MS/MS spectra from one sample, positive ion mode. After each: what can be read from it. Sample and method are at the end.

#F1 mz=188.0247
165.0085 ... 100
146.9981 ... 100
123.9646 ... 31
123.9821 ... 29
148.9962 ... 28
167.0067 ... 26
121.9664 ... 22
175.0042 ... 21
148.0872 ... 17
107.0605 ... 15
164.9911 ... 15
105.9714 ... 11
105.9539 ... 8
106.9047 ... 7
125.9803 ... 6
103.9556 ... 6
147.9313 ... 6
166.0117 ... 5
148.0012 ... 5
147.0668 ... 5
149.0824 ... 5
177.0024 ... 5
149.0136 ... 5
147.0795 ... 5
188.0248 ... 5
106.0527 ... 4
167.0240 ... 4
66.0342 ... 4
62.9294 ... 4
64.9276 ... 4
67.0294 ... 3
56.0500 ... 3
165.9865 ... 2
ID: Likely iron adduct ion: FeC5H12N2O2+. (p = 0.65). Elutes at 8.2 min.

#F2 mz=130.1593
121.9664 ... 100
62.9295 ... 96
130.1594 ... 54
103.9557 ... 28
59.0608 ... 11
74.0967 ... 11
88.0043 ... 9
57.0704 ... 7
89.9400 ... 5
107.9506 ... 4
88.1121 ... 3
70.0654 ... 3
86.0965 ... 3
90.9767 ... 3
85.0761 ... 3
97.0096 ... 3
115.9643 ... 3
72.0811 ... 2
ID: Best ion formula, uncertain: C8H20N+. Much of the strong signal is not assigned to this ion. Elutes at 8.2 min.

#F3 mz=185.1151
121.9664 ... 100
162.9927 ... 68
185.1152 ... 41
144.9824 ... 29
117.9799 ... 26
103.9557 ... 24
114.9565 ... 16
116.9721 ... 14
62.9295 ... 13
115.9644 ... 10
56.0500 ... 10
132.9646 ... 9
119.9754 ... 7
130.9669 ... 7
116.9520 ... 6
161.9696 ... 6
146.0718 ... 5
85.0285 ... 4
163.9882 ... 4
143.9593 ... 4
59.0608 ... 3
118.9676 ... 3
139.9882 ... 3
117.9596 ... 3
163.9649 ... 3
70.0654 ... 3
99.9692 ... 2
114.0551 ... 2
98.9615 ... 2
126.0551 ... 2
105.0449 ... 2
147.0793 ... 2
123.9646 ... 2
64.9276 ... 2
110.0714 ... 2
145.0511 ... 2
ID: No formula scored well. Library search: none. Elutes at 8.2 min.

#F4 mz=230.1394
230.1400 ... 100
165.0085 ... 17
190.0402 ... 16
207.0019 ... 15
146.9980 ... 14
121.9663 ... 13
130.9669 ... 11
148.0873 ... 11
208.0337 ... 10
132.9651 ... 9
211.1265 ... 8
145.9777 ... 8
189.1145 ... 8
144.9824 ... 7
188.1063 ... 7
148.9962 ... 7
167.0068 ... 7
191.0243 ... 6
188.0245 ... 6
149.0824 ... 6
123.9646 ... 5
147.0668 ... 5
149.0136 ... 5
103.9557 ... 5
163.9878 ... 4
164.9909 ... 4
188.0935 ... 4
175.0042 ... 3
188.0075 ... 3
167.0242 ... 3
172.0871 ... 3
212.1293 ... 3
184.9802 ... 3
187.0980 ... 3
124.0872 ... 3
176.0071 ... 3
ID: Best ion formula, uncertain: C12H16N5+. This scan alone may not settle the call. Elutes at 8.2 min.

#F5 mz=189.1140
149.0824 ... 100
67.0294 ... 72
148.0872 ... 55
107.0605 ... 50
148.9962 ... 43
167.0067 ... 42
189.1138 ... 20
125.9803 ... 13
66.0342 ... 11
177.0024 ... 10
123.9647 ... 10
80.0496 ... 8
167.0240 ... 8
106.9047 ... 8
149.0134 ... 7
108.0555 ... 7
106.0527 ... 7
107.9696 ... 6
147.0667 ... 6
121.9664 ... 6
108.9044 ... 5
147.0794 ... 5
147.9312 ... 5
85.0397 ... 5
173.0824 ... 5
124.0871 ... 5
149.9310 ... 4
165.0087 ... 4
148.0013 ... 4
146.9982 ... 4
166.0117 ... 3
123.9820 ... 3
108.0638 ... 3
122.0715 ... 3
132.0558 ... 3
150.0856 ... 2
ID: Best ion formula, uncertain: C10H13N4+. (p = 0.69). Elutes at 8.2 min.
Peak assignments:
  189.1138 = C10H13N4+ (precursor)
  173.0824 = C9H9N4+ loss of CH4
  149.0824 = C7H9N4+ loss of C3H4
  148.0872 = C8H10N3+ loss of C2H3N
  147.0667 = C7H7N4+ loss of C3H6
  124.0871 = C6H10N3+ loss of C4H3N
  108.0555 = C5H6N3+ loss of C5H7N
  107.0605 = C6H7N2+ loss of C4H6N2
  80.0496 = C5H6N+
  67.0294 = C3H3N2+
  66.0342 = C4H4N+

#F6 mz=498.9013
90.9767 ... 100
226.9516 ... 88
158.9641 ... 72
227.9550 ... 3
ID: Likely salt cluster ion: C7H3O10F6Na6+. (p = 0.96). Elutes at 8.2 min.

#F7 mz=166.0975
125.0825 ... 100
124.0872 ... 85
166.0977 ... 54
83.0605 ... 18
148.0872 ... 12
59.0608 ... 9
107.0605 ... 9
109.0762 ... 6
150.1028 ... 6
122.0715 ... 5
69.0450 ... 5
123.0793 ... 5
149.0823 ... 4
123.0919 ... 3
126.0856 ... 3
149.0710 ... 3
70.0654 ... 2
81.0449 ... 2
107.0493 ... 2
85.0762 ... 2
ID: C8H12N3O+; most likely C8H11N3O as [M+H]+. No structure assigned. (p = 0.88). Elutes at 8.2 min.
Peak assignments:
  166.0977 = C8H12N3O+ (precursor)
  148.0872 = C8H10N3+ loss of H2O
  124.0872 = C6H10N3+ loss of C2H2O
  122.0715 = C6H8N3+ loss of C2H4O
  109.0762 = C6H9N2+ loss of C2H3NO
  107.0605 = C6H7N2+ loss of C2H5NO
  83.0605 = C4H7N2+ loss of C4H5NO
  69.0450 = C3H5N2+ loss of C5H7NO
  59.0608 = C2H7N2+
Candidates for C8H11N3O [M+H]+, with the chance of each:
  N-(2,5-dimethylpyrimidin-4-yl)acetamide, CC(=O)Nc1nc(C)ncc1C (in silico), p=0.09
  CC(=O)Nc1cnc(C)nc1C (in silico), p=0.04
  CC(=O)Nc1nc(C)cnc1C (in silico), p=0.04
  other, p=0.83

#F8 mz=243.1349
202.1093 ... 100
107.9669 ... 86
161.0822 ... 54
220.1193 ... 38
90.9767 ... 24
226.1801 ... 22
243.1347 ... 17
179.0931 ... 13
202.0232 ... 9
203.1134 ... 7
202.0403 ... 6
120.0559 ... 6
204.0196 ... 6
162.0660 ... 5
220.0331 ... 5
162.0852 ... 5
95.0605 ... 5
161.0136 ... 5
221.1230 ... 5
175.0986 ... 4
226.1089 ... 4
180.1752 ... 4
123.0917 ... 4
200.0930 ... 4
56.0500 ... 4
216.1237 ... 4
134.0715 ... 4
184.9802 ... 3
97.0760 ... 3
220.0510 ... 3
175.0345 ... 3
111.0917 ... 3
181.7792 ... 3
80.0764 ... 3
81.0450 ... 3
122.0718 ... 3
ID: The ion is C12H15N6+. This ion alone may not settle the call. Much of the strong signal is not assigned to this ion. Elutes at 8.2 min.

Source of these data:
Species: Homo sapiens
Acquired on: Q Exactive
Study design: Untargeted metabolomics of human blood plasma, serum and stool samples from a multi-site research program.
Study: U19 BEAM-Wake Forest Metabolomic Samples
